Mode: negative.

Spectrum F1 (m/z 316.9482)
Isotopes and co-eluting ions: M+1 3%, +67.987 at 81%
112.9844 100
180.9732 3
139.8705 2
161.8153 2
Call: Likely inorganic or metal-containing ion. RT 6.1 min. CE 25.

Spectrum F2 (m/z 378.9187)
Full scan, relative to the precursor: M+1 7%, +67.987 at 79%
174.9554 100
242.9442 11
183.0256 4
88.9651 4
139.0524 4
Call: Likely inorganic or metal-containing ion. RT 6.1 min. CE 25.

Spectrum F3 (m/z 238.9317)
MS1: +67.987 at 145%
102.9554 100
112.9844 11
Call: Likely inorganic or metal-containing ion. This scan alone may not settle the call. RT 6.2 min. CE 25.

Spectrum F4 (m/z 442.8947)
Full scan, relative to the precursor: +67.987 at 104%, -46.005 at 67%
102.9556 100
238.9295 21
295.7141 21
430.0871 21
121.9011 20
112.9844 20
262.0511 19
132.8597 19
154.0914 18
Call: Likely inorganic or metal-containing ion. RT 6.2 min. CE 25.

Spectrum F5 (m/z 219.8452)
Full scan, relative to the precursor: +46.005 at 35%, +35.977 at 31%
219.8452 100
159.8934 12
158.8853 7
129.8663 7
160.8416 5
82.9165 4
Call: Likely inorganic or metal-containing ion. RT 6.2 min. CE 25.

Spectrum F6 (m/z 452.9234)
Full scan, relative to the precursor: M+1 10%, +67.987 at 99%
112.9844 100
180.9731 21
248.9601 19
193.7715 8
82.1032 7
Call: Likely inorganic or metal-containing ion. RT 6.1 min. CE 25.

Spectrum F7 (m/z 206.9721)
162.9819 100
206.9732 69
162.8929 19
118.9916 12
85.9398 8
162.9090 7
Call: Likely inorganic or metal-containing ion. This scan alone may not settle the call. RT 6.2 min. CE 25.

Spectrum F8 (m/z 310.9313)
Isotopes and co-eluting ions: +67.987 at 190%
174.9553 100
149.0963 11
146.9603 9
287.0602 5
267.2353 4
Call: Likely inorganic or metal-containing ion. RT 6.2 min. CE 25.

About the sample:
Sample origin: Homo sapiens
MS platform: Thermo Q Exactive Orbitrap
Sample metadata: a blank or control run
Genotype: control shRNA (shNC)
Strain: RCC4
Medium: DMEM with 10% fetal bovine serum
Method: negative ion mode
Material: renal cancer cells
Extract: methanol-chloroform lipid extraction
Data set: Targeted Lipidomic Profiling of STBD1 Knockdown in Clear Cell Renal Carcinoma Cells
